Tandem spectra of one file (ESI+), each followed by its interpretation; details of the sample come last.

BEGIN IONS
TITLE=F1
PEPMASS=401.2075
70.066 12 C4H8N+
98.064 7
138.063 8
155.083 37 C7H11N2O2+
159.091 7 C10H11N2+
169.139 12
192.947 11
197.129 16 C10H17N2O2+
203.028 7 C6H7N2O6+
223.073 9
257.078 7
297.141 9
302.138 100
303.147 17
END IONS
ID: Likely formula C17H28N4O7 ([M+H]+, ion C17H29N4O7+). Likely class: Polypeptides. This scan alone may not settle the call. It comes off at 40 s.
Chance of each structure for C17H28N4O7 [M+H]+: CC(C)C(N)C(=O)N1CCCC1C(=O)NCC(=O)NC(CCC(=O)O)C(=O)O (in silico) (0.16) | not listed (0.84)

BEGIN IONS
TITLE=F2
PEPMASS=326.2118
70.067 21 C4H8N+
86.095 18 C5H12N+
116.070 27 C5H10NO2+
122.077 8
146.032 18
147.043 8 C9H7O2+
172.043 28
173.045 14
180.046 19
190.031 32
200.070 10
213.126 100 C15H17O+
214.125 11 C14H16NO+
229.161 13
END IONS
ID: Likely formula C16H27N3O4 ([M+H]+, ion C16H28N3O4+). This scan alone may not settle the call. It comes off at 42 s.
Chance of each structure for C16H27N3O4 [M+H]+: Ile-Pro-Pro, CCC(C)C(N)C(=O)N1CCCC1C(=O)N1CCCC1C(=O)O (0.28) | Leu-Pro-Pro, CC(C)CC(N)C(=O)N1CCCC1C(=O)N1CCCC1C(=O)O (0.25) | not listed (0.47)

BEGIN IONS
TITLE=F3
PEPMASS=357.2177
86.095 18 C5H12N+
98.014 9
116.068 8
130.049 25 C5H8NO3+
147.078 47 C5H11N2O3+
148.070 8
152.055 10 C4H10NO5+
199.124 9 C13H15N2+
213.096 8 C8H13N4O3+
226.073 8 C10H12NO5+
227.103 8 C10H15N2O4+
244.132 100 C15H18NO2+
245.133 20
340.211 9
END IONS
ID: Likely formula C16H28N4O5 ([M+H]+, ion C16H29N4O5+). This scan alone may not settle the call. It comes off at 48 s.
Chance of each structure for C16H28N4O5 [M+H]+: Ile-Pro-Gln, CCC(C)C(N)C(=O)N1CCCC1C(=O)NC(CCC(N)=O)C(=O)O (0.09) | Leu-Pro-Gln, CC(C)CC(N)C(=O)N1CCCC1C(=O)NC(CCC(N)=O)C(=O)O (0.06) | not listed (0.85)

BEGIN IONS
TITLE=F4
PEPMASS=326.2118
91.055 12 C7H7+
114.037 13
116.072 17 C5H10NO2+
146.028 16
163.023 11
167.084 11 C13H11+
172.043 50
176.119 11 C10H14N3+
183.152 21
185.164 11 C10H21N2O+
190.035 36
192.046 14
195.114 11 C10H15N2O2+
213.123 100 C10H17N2O3+
END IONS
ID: Tentative composition C16H28N3O4+. This scan alone may not settle the call. It comes off at 48 s.
Chance of each structure for C16H27N3O4 [M+H]+: Ile-Pro-Pro, CCC(C)C(N)C(=O)N1CCCC1C(=O)N1CCCC1C(=O)O (0.24) | Leu-Pro-Pro, CC(C)CC(N)C(=O)N1CCCC1C(=O)N1CCCC1C(=O)O (0.23) | not listed (0.53)

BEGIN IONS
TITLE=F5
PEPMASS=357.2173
70.064 7 C4H8N+
94.066 6 C6H8N+
115.088 6 C5H11N2O+
130.054 17
131.069 5
147.078 21
148.088 6
181.102 6 C14H13+
213.096 8 C8H13N4O3+
226.112 5
227.104 11
244.132 100
245.130 8 C14H17N2O2+
261.152 5
END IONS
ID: Tentatively Ile-Pro-Gln, CCC(C)C(N)C(=O)N1CCCC1C(=O)NC(CCC(N)=O)C(=O)O or a related isomer (C16H28N4O5, [M+H]+). It comes off at 50 s.
Chance of each structure for C16H28N4O5 [M+H]+: Ile-Pro-Gln, CCC(C)C(N)C(=O)N1CCCC1C(=O)NC(CCC(N)=O)C(=O)O (0.38) | Leu-Pro-Gln, CC(C)CC(N)C(=O)N1CCCC1C(=O)NC(CCC(N)=O)C(=O)O (0.20) | not listed (0.42)

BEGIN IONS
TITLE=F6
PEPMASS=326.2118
84.084 8
86.097 8 C5H12N+
98.062 9 C5H8NO+
116.068 18
120.045 17 C7H6NO+
134.049 10
146.031 17
163.023 8
172.045 30
178.033 10
183.153 8
190.034 50
193.036 8
213.126 100
END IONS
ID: Tentative composition C16H28N3O4+. This scan alone may not settle the call. It comes off at 50 s.
Chance of each structure for C16H27N3O4 [M+H]+: Ile-Pro-Pro, CCC(C)C(N)C(=O)N1CCCC1C(=O)N1CCCC1C(=O)O (0.20) | Leu-Pro-Pro, CC(C)CC(N)C(=O)N1CCCC1C(=O)N1CCCC1C(=O)O (0.19) | not listed (0.61)

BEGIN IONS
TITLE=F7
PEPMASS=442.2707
70.064 10 C4H8N+
112.078 9
147.081 11 C10H11O+
155.120 9
183.151 16 C10H19N2O+
185.171 11
211.149 26 C16H19+
213.093 51 C14H13O2+
215.137 16
229.150 13
230.118 100 C14H16NO2+
244.132 41
341.234 11
343.770 9
END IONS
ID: Tentative composition C20H36N5O6+. This scan alone may not settle the call. It comes off at 61 s.

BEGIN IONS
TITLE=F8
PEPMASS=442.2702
70.069 18
169.142 8
185.162 17
213.093 30 C14H13O2+
215.148 13 C9H19N4O2+
217.059 11 C11H9N2O3+
223.093 11 C7H15N2O6+
230.116 100
231.118 11
233.056 12 C11H9N2O4+
244.122 19
297.064 8
358.099 11
424.268 10
END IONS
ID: Likely formula C20H35N5O6 ([M+H]+, ion C20H36N5O6+). This scan alone may not settle the call. It comes off at 63 s.

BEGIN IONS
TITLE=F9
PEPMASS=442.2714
70.069 32
84.043 8
125.074 7
130.049 7 C5H8NO3+
138.979 8
169.137 8
185.168 14
186.164 8
213.087 37 C9H13N2O4+
230.115 100 C9H16N3O4+
231.119 7
244.132 13
329.213 8
335.174 9
END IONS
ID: Tentative composition C20H36N5O6+. This scan alone may not settle the call. It comes off at 65 s.

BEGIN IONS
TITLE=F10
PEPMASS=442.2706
86.096 12 C5H12N+
151.020 8
185.166 20 C10H21N2O+
194.110 7
212.107 6 C14H14NO+
213.097 14 C8H13N4O3+
214.130 6 C8H16N5O2+
224.008 8
230.115 100
231.103 8 C14H15O3+
233.069 10
244.129 12 C10H18N3O4+
311.148 5
358.088 6
END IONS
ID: Tentative composition C20H36N5O6+. This scan alone may not settle the call. It comes off at 71 s.
Chance of each structure for C20H35N5O6 [M+H]+: CCC(C)C(N)C(=O)NC(C(=O)N1CCCC1C(=O)NC(CC(N)=O)C(=O)O)C(C)C (in silico) (0.07) | CC(C)CC(N)C(=O)NC(C(=O)N1CCCC1C(=O)NC(CC(N)=O)C(=O)O)C(C)C (in silico) (0.03) | not listed (0.90)

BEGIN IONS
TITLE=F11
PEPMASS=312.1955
70.064 7 C4H8N+
98.058 7 C5H8NO+
128.954 6
160.041 8
160.098 7 C7H14NO3+
183.072 6
213.126 100
214.128 12
232.055 6
270.191 9
276.122 5
END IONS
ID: Likely Val-pro-pro, CC(C)C(N)C(=O)N1CCCC1C(=O)N1CCCC1C(=O)O or a close isomer (C15H25N3O4, [M+H]+). Likely class: Polypeptides. This scan alone may not settle the call. It comes off at 71 s.
Chance of each structure for C15H25N3O4 [M+H]+: Val-pro-pro, CC(C)C(N)C(=O)N1CCCC1C(=O)N1CCCC1C(=O)O (0.84) | not listed (0.16)

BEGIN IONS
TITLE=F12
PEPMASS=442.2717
70.066 6 C4H8N+
86.094 9
147.081 3
167.100 4
173.127 6 C8H17N2O2+
185.168 8
213.090 24 C14H13O2+
227.097 4 C5H15N4O6+
230.115 100
231.119 12
233.074 16 C8H13N2O6+
234.068 4
244.126 18 C5H18N5O6+
316.114 3
END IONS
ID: Likely formula C20H35N5O6 ([M+H]+, ion C20H36N5O6+). It comes off at 82 s.
Chance of each structure for C20H35N5O6 [M+H]+: CCC(C)C(N)C(=O)NC(C(=O)N1CCCC1C(=O)NC(CC(N)=O)C(=O)O)C(C)C (in silico) (0.06) | CC(C)CC(N)C(=O)NC(C(=O)N1CCCC1C(=O)NC(CC(N)=O)C(=O)O)C(C)C (in silico) (0.04) | not listed (0.90)

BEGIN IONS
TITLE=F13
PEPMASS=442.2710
70.065 15 C4H8N+
86.096 20 C5H12N+
116.068 4
133.061 7 C4H9N2O3+
147.075 8
155.048 5 C11H7O+
161.091 3
185.163 11
213.091 14 C14H13O2+
227.100 5 C5H15N4O6+
230.117 100 C14H16NO2+
231.123 8
233.067 16 C10H9N4O3+
244.129 11 C10H18N3O4+
END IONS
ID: Likely formula C20H35N5O6 ([M+H]+, ion C20H36N5O6+). This scan alone may not settle the call. It comes off at 84 s.

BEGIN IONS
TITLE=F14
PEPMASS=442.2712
70.067 11 C4H8N+
86.098 13 C5H12N+
115.047 6
147.074 7
155.072 4
169.134 5 C9H17N2O+
173.129 14 C8H17N2O2+
185.168 9
213.092 28 C14H13O2+
227.099 15 C5H15N4O6+
230.115 100
231.116 9
233.068 14 C10H9N4O3+
244.131 26 C10H18N3O4+
END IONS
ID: Likely formula C20H35N5O6 ([M+H]+, ion C20H36N5O6+). It comes off at 86 s.
Chance of each structure for C20H35N5O6 [M+H]+: CCC(C)C(N)C(=O)NC(C(=O)N1CCCC1C(=O)NC(CC(N)=O)C(=O)O)C(C)C (in silico) (0.06) | CC(C)CC(N)C(=O)NC(C(=O)N1CCCC1C(=O)NC(CC(N)=O)C(=O)O)C(C)C (in silico) (0.04) | not listed (0.90)

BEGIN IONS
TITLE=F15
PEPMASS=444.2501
86.097 8 C5H12N+
130.049 9 C5H8NO3+
147.077 36 C5H11N2O3+
173.129 26 C8H17N2O2+
185.174 14 C9H21N4+
203.138 9 C9H19N2O3+
213.086 15 C9H13N2O4+
227.103 14 C10H15N2O4+
230.119 88 C14H16NO2+
231.120 11
233.071 27 C15H9N2O+
244.135 100 C15H18NO2+
245.124 10 C9H17N4O4+
401.041 7
END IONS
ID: Tentative composition C19H34N5O7+. This scan alone may not settle the call. It comes off at 92 s.

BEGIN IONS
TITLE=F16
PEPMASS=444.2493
70.064 15 C4H8N+
86.098 16 C5H12N+
147.076 55 C5H11N2O3+
173.139 11 C7H17N4O+
174.131 13
197.132 11 C15H17+
198.118 9
213.082 22 C4H13N4O6+
227.103 11 C10H15N2O4+
230.111 68
233.078 18
234.073 14 C7H12N3O6+
244.129 100 C10H18N3O4+
245.137 33 C12H21O5+
END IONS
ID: Likely formula C19H33N5O7 ([M+H]+, ion C19H34N5O7+). This scan alone may not settle the call. It comes off at 94 s.
Chance of each structure for C19H33N5O7 [M+H]+: CC(C)C(NC(=O)C(N)C(C)O)C(=O)N1CCCC1C(=O)NC(CCC(N)=O)C(=O)O (in silico) (0.06) | CCC(C)C(NC(=O)C(N)CO)C(=O)N1CCCC1C(=O)NC(CCC(N)=O)C(=O)O (in silico) (0.04) | not listed (0.90)

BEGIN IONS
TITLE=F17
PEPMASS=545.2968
119.081 8 C4H11N2O2+
126.053 8
195.110 8 C5H15N4O4+
202.115 11
203.102 12
213.085 8
215.140 100
230.114 36 C9H16N3O4+
287.138 9 C16H19N2O3+
313.142 8 C14H21N2O6+
316.193 9 C19H26NO3+
331.163 11 C13H23N4O6+
383.194 8
529.382 8
END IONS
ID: Likely formula C23H40N6O9 ([M+H]+, ion C23H41N6O9+). This scan alone may not settle the call. It comes off at 98 s.
Chance of each structure for C23H40N6O9 [M+H]+: CC(C)C(NC(=O)C1CCCN1C(=O)C(NC(=O)C(CCC(N)=O)NC(=O)C(N)C(C)O)C(C)O)C(=O)O (in silico) (0.18) | not listed (0.82)

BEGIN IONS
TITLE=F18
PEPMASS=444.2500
70.064 15 C4H8N+
77.901 11
130.052 8
147.077 46 C5H11N2O3+
169.134 14 C9H17N2O+
170.055 8 C6H8N3O3+
173.129 26 C8H17N2O2+
199.084 9
202.128 9 C7H16N5O2+
227.104 19 C10H15N2O4+
230.114 25 C9H16N3O4+
244.129 100 C10H18N3O4+
245.124 16 C9H17N4O4+
246.138 9
END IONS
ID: Likely formula C19H33N5O7 ([M+H]+, ion C19H34N5O7+). This scan alone may not settle the call. It comes off at 100 s.
Chance of each structure for C19H33N5O7 [M+H]+: CC(C)C(NC(=O)C(N)C(C)O)C(=O)N1CCCC1C(=O)NC(CCC(N)=O)C(=O)O (in silico) (0.06) | CCC(C)C(NC(=O)C(N)CO)C(=O)N1CCCC1C(=O)NC(CCC(N)=O)C(=O)O (in silico) (0.04) | not listed (0.90)

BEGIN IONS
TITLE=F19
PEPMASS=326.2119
70.064 14 C4H8N+
72.084 9
86.097 10 C5H12N+
116.068 10
117.073 8
146.024 19
150.041 8
162.087 9 C5H12N3O3+
172.050 12 C9H6N3O+
190.031 15
213.125 100
214.126 19
259.075 8
265.236 11
END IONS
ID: Likely formula C16H27N3O4 ([M+H]+, ion C16H28N3O4+). This scan alone may not settle the call. It comes off at 102 s.
Chance of each structure for C16H27N3O4 [M+H]+: Ile-Pro-Pro, CCC(C)C(N)C(=O)N1CCCC1C(=O)N1CCCC1C(=O)O (0.25) | Leu-Pro-Pro, CC(C)CC(N)C(=O)N1CCCC1C(=O)N1CCCC1C(=O)O (0.22) | not listed (0.53)

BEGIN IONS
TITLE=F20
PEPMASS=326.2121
69.070 4 C5H9+
70.064 11 C4H8N+
98.008 6
110.070 4
116.073 16
120.057 4
172.048 4
183.151 12 C10H19N2O+
190.035 7
210.055 4
213.124 100 C10H17N2O3+
214.136 5
229.151 10
283.104 5
END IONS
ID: Tentative composition C16H28N3O4+. This scan alone may not settle the call. It comes off at 105 s.
Chance of each structure for C16H27N3O4 [M+H]+: Ile-Pro-Pro, CCC(C)C(N)C(=O)N1CCCC1C(=O)N1CCCC1C(=O)O (0.24) | Leu-Pro-Pro, CC(C)CC(N)C(=O)N1CCCC1C(=O)N1CCCC1C(=O)O (0.22) | not listed (0.54)

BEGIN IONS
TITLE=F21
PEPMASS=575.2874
120.082 17 C8H10N+
198.132 10
217.133 69 C13H17N2O+
218.133 20
226.119 32 C10H16N3O3+
245.130 34
246.133 16
252.115 9 C15H14N3O+
314.136 18
323.181 12
331.163 52
341.189 14
428.214 100
429.223 15
END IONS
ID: Tentatively NC(=O)CCC(NC(=O)C1CCCN1C(=O)C1CCCN1C(=O)C(N)Cc1ccccc1)C(=O)NC(CO)C(=O)O or a related isomer (C27H38N6O8, [M+H]+). Likely class: Polypeptides. This scan alone may not settle the call. It comes off at 107 s.
Chance of each structure for C27H38N6O8 [M+H]+: NC(=O)CCC(NC(=O)C1CCCN1C(=O)C1CCCN1C(=O)C(N)Cc1ccccc1)C(=O)NC(CO)C(=O)O (0.62) | not listed (0.38)

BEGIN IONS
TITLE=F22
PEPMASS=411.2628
70.063 18
84.043 9
116.077 10
130.052 26 C5H8NO3+
147.078 20 C5H11N2O3+
171.155 28
185.096 12 C13H13O+
186.121 9
213.124 100 C10H17N2O3+
214.131 10
215.135 14
227.106 14
244.130 73 C10H18N3O4+
245.135 9
END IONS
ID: Tentative composition C20H35N4O5+. This scan alone may not settle the call. It comes off at 107 s.
Chance of each structure for C20H34N4O5 [M+H]+: CC(C)C(N)C(=O)NC(C(=O)N1CCCC1C(=O)N1CCCC1C(=O)O)C(C)C (0.23) | CC(C)C(N)C(=O)N1CCCC1C(=O)OC(=O)C1CCCN1C(=O)C(N)C(C)C (0.05) | not listed (0.72)

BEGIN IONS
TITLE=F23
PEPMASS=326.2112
70.065 6 C4H8N+
86.095 15 C5H12N+
116.075 24
147.074 6
157.111 8
172.036 9 C5H6N3O4+
181.102 6 C14H13+
183.152 12
185.061 7
190.031 8
213.125 100
214.127 11
215.139 7 C10H19N2O3+
232.949 6
END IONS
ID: Likely formula C16H27N3O4 ([M+H]+, ion C16H28N3O4+). This scan alone may not settle the call. It comes off at 111 s.
Chance of each structure for C16H27N3O4 [M+H]+: Ile-Pro-Pro, CCC(C)C(N)C(=O)N1CCCC1C(=O)N1CCCC1C(=O)O (0.29) | Leu-Pro-Pro, CC(C)CC(N)C(=O)N1CCCC1C(=O)N1CCCC1C(=O)O (0.26) | not listed (0.45)

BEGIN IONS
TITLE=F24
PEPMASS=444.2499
70.068 24
147.077 45 C5H11N2O3+
148.081 18
151.051 11 C7H7N2O2+
173.128 47 C8H17N2O2+
181.068 10
185.169 12
215.134 14
231.105 12
244.128 100 C10H18N3O4+
245.124 13 C9H17N4O4+
259.126 10
261.131 15 C12H21O6+
328.170 10
END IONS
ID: Likely formula C19H33N5O7 ([M+H]+, ion C19H34N5O7+). This scan alone may not settle the call. It comes off at 111 s.

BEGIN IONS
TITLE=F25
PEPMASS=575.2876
101.073 9
120.081 15 C8H10N+
167.117 9 C9H15N2O+
198.125 14
216.096 10
217.136 66 C13H17N2O+
226.116 29 C5H16N5O5+
229.163 10 C10H21N4O2+
234.110 15
245.126 48
314.141 10
331.166 42
428.215 100
429.225 13 C21H29N6O4+
END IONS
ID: Tentatively NC(=O)CCC(NC(=O)C1CCCN1C(=O)C1CCCN1C(=O)C(N)Cc1ccccc1)C(=O)NC(CO)C(=O)O or a related isomer (C27H38N6O8, [M+H]+). Likely class: Polypeptides. This scan alone may not settle the call. It comes off at 111 s.
Chance of each structure for C27H38N6O8 [M+H]+: NC(=O)CCC(NC(=O)C1CCCN1C(=O)C1CCCN1C(=O)C(N)Cc1ccccc1)C(=O)NC(CO)C(=O)O (0.66) | not listed (0.34)

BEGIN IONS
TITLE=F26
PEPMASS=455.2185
115.047 12
167.043 11
169.133 31 C9H17N2O+
181.106 12 C7H17O5+
183.112 13 C9H15N2O2+
209.040 11
209.944 13
213.087 32 C9H13N2O4+
215.143 100 C15H19O+
216.144 19
229.174 18
241.084 14
244.170 16 C16H22NO+
245.116 25
END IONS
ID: Tentative composition C20H31N4O8+. This scan alone may not settle the call. It comes off at 113 s.
Chance of each structure for C20H30N4O8 [M+H]+: CC(C)C(NC(=O)C1CCCN1C(=O)C(CCC(=O)O)NC(=O)C1CCC(=O)N1)C(=O)O (in silico) (0.12) | not listed (0.88)

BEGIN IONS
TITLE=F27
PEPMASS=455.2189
102.058 7
169.134 5 C9H17N2O+
181.102 7 C14H13+
195.099 7 C6H15N2O5+
197.129 6 C10H17N2O2+
209.106 7 C14H13N2+
210.092 5 C14H12NO+
213.094 7
215.141 100
216.144 12
227.101 6
244.163 6 C11H22N3O3+
245.119 7
292.131 10
END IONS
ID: Tentative composition C20H31N4O8+. This scan alone may not settle the call. It comes off at 115 s.
Chance of each structure for C20H30N4O8 [M+H]+: CC(C)C(NC(=O)C1CCCN1C(=O)C(CCC(=O)O)NC(=O)C1CCC(=O)N1)C(=O)O (in silico) (0.14) | not listed (0.86)

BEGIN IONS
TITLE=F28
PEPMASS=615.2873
116.075 14
129.104 17 C6H13N2O+
142.069 11 C7H12NS+
199.108 13 C9H15N2O3+
215.143 17 C15H19O+
229.156 22
240.139 11
247.113 100
259.117 13
323.158 22
339.207 10
351.174 11
352.166 16
378.689 11
END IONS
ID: Likely formula C26H42N6O9S ([M+H]+, ion C26H43N6O9S+). This scan alone may not settle the call. It comes off at 115 s.
Chance of each structure for C26H42N6O9S [M+H]+: CSCCC(NC(=O)C1CCCN1C(=O)C(CCC(=O)O)NC(=O)C(CCCCN)NC(=O)C1CCC(=O)N1)C(=O)O (in silico) (0.17) | not listed (0.83)

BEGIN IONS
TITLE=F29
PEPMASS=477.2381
150.057 24 C5H12NO2S+
151.060 45
153.102 20 C8H13N2O+
157.101 31 C12H13+
168.065 19 C8H10NO3+
190.063 14
214.054 44 C9H12NO3S+
229.154 100 C11H21N2O3+
237.119 40
249.093 19
316.206 14 C15H30N3O2S+
376.200 21
378.134 41 C14H24N3O7S+
379.129 23 C13H23N4O7S+
END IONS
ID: Likely formula C20H36N4O7S ([M+H]+, ion C20H37N4O7S+). Likely class: Polypeptides. This scan alone may not settle the call. It comes off at 115 s.
Chance of each structure for C20H36N4O7S [M+H]+: CCC(C)C(NC(=O)C1CCCN1C(=O)C(CCS(C)=O)NC(=O)C(N)C(C)O)C(=O)O (in silico) (0.07) | CC(C)CC(NC(=O)C1CCCN1C(=O)C(CCS(C)=O)NC(=O)C(N)C(C)O)C(=O)O (in silico) (0.03) | not listed (0.90)

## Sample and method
Source: Pseudomonas aeruginosa
Mass spectrometer: microTOF LC
Study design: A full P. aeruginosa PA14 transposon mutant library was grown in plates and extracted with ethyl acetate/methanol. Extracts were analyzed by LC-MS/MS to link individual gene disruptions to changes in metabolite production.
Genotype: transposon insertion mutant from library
Strain: PA14
Extract: ethyl acetate/methanol
Study: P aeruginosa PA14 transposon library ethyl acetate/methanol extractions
Keywords: proteomics
